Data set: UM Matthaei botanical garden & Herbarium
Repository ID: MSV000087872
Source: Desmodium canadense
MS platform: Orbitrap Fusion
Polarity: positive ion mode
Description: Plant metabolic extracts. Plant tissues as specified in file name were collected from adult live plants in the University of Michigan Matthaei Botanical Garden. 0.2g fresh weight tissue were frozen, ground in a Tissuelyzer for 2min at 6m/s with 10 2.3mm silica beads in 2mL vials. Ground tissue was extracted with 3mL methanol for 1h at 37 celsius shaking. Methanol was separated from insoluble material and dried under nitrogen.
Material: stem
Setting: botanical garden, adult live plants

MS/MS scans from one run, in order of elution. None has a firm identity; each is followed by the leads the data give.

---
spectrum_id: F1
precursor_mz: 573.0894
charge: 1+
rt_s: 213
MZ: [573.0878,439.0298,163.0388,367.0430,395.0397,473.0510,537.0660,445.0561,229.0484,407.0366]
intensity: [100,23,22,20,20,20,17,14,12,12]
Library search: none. Ranked ion formulas (unconfirmed): C18H27N2O15P2+, score 0.42.

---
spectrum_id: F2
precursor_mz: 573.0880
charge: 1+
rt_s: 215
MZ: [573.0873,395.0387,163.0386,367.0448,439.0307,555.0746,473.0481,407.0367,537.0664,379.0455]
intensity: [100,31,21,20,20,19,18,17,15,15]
Ion formula probably C26H21O15+.
Peaks: 573.0873: precursor; 555.0746: C26H19O14+ loss of H2O; 537.0664: C26H17O13+ loss of 2 H2O; 439.0307: C21H11O11+; 395.0387: C20H11O9+; 379.0455: C20H11O8+; 367.0448: C19H11O8+; 163.0386: C9H7O3+

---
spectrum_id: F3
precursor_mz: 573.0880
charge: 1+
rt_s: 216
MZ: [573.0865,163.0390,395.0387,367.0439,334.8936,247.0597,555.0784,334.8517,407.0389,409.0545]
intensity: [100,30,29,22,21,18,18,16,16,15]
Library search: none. Ranked ion formulas (unconfirmed): C26H21O15+, score 0.89; C18H27N2O15P2+, score 0.11. If C26H21O15+: fragment formulas: 555.0784 C26H19O14+, 409.0545 C21H13O9+, 407.0389 C21H11O9+, 395.0387 C20H11O9+, 367.0439 C19H11O8+, 247.0597 C13H11O5+, 163.0390 C9H7O3+. Precursor loses H2O to 555.0784.

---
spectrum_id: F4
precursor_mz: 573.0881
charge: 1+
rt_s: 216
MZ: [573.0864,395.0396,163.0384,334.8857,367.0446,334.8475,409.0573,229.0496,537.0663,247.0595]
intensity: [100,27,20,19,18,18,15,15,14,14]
Ion formula probably C26H21O15+.
Peaks: 573.0864: precursor; 537.0663: C26H17O13+ loss of 2 H2O; 409.0573: C21H13O9+; 395.0396: C20H11O9+; 367.0446: C19H11O8+; 247.0595: C13H11O5+; 229.0496: C13H9O4+; 163.0384: C9H7O3+

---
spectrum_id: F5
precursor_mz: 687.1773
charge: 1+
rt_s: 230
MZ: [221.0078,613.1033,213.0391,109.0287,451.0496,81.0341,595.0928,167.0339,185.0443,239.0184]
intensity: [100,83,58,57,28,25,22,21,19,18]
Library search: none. Formula: undetermined. Small ions: 109.0287 C6H5O2+, 81.0341 C5H5O+.

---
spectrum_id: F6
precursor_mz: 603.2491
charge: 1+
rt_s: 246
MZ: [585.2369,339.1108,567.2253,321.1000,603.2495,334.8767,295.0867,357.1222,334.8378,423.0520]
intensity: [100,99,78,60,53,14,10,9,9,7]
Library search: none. Ranked ion formulas (unconfirmed): C29H39N4O8S+, score 0.13. Precursor loses H2O to 585.2369.

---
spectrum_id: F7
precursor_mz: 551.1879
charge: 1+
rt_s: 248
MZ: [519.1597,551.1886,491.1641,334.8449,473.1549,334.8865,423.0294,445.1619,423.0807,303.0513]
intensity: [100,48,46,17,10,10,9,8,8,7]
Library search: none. Ranked ion formulas (unconfirmed): C25H31N2O12+, score 0.20.

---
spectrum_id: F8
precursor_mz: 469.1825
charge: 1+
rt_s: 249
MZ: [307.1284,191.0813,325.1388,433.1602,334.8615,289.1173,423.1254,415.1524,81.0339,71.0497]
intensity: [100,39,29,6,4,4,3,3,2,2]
Ion formula probably C21H29N2O10+.
Peaks: 433.1602: C21H25N2O8+ loss of 2 H2O; 325.1388: C15H21N2O6+; 307.1284: C15H19N2O5+; 289.1173: C15H17N2O4+; 191.0813: C10H11N2O2+
